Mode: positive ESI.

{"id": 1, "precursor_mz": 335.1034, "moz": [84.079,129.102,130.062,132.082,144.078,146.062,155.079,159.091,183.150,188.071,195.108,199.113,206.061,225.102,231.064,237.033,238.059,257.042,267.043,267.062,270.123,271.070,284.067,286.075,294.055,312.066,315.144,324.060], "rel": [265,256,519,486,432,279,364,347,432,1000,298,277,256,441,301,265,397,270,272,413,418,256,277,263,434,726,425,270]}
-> Mass differences fit C5H8 to 267.043, C5H7NO3 to 206.061. Fragments with one fitting formula: 84.079 C5H10N+. Possible markers: 84.079 (lysine or pipecolate immonium). RT = 142 s

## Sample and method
Source given for the study: environmental samples
Mass spectrometer: maXis
Preparation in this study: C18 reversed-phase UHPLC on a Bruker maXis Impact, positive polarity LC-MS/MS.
Setting: cave
Material: bacterial isolate
Dataset: Cave Bacteria Metabolic Profiling
